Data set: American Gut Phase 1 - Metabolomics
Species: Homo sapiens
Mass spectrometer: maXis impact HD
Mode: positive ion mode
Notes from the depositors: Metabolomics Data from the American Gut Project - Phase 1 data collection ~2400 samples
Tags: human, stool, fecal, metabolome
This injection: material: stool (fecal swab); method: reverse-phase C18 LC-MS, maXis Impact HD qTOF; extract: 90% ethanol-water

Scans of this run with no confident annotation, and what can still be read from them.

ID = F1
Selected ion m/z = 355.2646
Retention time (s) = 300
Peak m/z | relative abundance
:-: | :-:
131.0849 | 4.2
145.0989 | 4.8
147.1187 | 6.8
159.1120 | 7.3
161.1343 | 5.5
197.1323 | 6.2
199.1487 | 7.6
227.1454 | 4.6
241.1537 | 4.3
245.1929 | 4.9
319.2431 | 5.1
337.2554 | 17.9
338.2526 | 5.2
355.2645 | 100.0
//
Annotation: Composition C24H35O2+; not identified further. This scan alone may not settle the call.

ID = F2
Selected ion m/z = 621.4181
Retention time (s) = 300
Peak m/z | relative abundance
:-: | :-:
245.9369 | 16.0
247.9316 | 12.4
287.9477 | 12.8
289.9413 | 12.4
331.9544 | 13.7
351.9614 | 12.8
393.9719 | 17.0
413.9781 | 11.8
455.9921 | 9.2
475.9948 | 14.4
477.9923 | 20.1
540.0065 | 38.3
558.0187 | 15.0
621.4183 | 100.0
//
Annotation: Tentative composition C30H62NaO11+. Another ion of the same compound would help confirm this. Some main peaks are unassigned, so the spectrum may be mixed.

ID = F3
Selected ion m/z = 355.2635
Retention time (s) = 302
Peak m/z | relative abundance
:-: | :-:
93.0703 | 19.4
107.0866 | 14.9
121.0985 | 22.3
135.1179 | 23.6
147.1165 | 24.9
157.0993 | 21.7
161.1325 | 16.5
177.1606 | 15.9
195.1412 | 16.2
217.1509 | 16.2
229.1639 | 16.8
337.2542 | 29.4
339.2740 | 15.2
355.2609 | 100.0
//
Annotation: Composition C24H35O2+; not identified further. May be an in-source fragment.

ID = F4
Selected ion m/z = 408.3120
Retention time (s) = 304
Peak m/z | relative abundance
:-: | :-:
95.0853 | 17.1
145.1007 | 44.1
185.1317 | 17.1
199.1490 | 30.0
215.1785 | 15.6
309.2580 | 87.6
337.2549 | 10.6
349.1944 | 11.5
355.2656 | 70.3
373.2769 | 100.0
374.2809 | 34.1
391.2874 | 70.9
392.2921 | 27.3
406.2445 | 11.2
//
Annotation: Composition C24H42NO4+; not identified further. This scan alone may not settle the call.

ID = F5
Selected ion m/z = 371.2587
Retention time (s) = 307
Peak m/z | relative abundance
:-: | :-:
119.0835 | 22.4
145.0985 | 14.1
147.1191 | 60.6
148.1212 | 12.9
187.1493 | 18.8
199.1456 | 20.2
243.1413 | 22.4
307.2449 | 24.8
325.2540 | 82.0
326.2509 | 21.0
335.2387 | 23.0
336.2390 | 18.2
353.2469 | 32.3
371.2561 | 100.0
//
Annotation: Composition C24H35O3+; not identified further. This scan alone may not settle the call.

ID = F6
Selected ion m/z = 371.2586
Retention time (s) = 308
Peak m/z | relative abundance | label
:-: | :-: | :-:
119.0839 | 7.2 | 
133.1031 | 7.1 | 
145.1026 | 14.5 | 
147.1171 | 35.9 | C11H15+
159.1146 | 9.5 | 
161.1315 | 15.6 | C12H17+
199.1511 | 8.8 | 
213.1625 | 10.6 | C16H21+ (loss of C8H14O3)
307.2394 | 7.5 | 
325.2524 | 86.7 | C23H33O+ (loss of CH2O2)
326.2532 | 15.9 | 
335.2300 | 11.5 | 
353.2513 | 26.8 | 
371.2590 | 100.0 | C24H35O3+ (precursor)
//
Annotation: Composition C24H35O3+; not identified further. This scan alone may not settle the call.

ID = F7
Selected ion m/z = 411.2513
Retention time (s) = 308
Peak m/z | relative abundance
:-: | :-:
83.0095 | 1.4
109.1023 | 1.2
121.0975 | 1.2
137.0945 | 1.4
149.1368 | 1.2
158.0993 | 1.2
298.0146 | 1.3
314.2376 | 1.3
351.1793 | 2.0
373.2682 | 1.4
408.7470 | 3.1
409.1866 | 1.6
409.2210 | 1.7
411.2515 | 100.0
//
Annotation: Tentative composition C24H36NaO4+. This scan alone may not settle the call.

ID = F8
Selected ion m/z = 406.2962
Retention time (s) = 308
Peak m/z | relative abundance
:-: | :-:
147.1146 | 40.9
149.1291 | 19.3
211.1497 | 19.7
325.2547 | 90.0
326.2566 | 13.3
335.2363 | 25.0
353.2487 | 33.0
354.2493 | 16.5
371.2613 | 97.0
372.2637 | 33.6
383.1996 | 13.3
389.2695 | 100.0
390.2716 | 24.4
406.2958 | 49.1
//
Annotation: Composition C24H40NO4+; not identified further. This scan alone may not settle the call.

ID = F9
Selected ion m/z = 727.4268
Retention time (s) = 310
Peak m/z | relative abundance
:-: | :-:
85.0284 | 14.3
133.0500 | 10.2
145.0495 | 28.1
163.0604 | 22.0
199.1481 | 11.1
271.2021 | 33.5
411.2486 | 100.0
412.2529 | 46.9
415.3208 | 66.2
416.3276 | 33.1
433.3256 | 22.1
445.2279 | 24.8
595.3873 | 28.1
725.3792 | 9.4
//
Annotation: C38H63O13+; most likely C38H62O13 as [M+H]+. No structure assigned.

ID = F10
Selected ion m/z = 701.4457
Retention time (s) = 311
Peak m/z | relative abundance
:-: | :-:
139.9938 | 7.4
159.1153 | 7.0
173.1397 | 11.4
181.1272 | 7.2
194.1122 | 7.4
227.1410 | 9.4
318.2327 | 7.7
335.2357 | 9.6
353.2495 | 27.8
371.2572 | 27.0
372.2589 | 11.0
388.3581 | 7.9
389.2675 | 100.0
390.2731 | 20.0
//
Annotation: No annotation.

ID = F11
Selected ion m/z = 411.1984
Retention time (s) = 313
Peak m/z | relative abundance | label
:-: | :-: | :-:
83.0096 | 2.3 | C2H4NaO2+
121.1038 | 4.1 | 
149.1329 | 13.3 | C11H17+
150.1329 | 1.5 | 
151.1126 | 1.9 | 
173.1311 | 1.7 | C13H17+
231.1353 | 1.9 | C13H20NaO2+ (loss of C6H12O6)
291.1567 | 2.9 | 
349.1935 | 4.3 | 
351.1792 | 11.2 | 
352.1787 | 1.7 | 
405.1686 | 4.7 | 
409.2177 | 5.8 | 
411.1990 | 100.0 | C19H32NaO8+ (precursor)
//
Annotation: Tentative composition C19H32NaO8+. This scan alone may not settle the call.

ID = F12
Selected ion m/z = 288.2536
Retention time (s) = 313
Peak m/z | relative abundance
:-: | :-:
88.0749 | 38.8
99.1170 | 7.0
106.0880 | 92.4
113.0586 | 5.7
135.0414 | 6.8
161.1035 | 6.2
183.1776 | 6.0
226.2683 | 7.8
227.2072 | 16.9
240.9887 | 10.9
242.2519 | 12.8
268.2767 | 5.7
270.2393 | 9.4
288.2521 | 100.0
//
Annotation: Composition C16H34NO3+; not identified further. This scan alone may not settle the call.

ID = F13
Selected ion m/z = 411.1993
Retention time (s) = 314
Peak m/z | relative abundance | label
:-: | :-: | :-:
107.0851 | 7.1 | C8H11+
108.0898 | 1.4 | 
121.0991 | 2.7 | 
149.1317 | 20.8 | C11H17+
167.1072 | 2.4 | C10H15O2+
234.9702 | 1.6 | 
291.1613 | 3.0 | 
349.2066 | 2.2 | 
351.1422 | 1.4 | C16H24NaO7+ (loss of C3H8O)
351.1816 | 15.5 | C19H27O6+ (loss of H5NaO2)
352.1786 | 4.0 | 
405.1636 | 2.0 | 
409.2133 | 4.7 | 
411.1977 | 100.0 | C19H32NaO8+ (precursor)
//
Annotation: Tentative composition C19H32NaO8+.

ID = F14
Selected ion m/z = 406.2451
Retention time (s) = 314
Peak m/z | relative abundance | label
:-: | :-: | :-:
81.0703 | 3.6 | 
107.0884 | 3.9 | 
108.0903 | 4.0 | 
115.0735 | 4.0 | 
149.1324 | 100.0 | C11H17+
209.1438 | 3.9 | 
251.1651 | 3.6 | 
267.1985 | 4.0 | 
269.1798 | 7.2 | 
281.2348 | 3.6 | 
307.0963 | 3.6 | 
329.1967 | 31.8 | C17H29O6+ (loss of C2H7NO2)
349.1289 | 3.6 | 
351.1848 | 3.9 | 
//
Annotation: Tentative composition C19H36NO8+. This scan alone may not settle the call.

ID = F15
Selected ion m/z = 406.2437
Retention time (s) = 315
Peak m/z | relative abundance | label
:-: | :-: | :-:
81.0723 | 9.2 | 
107.0844 | 20.5 | C8H11+
109.1036 | 7.7 | 
121.1020 | 21.3 | 
122.1025 | 6.9 | 
149.1317 | 100.0 | C11H17+
150.1374 | 13.8 | 
167.1404 | 6.9 | 
180.1065 | 10.0 | 
233.0261 | 7.7 | 
269.1808 | 9.5 | 
307.1965 | 6.9 | 
327.2209 | 8.2 | 
329.1999 | 44.6 | 
//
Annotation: Tentative composition C19H36NO8+.
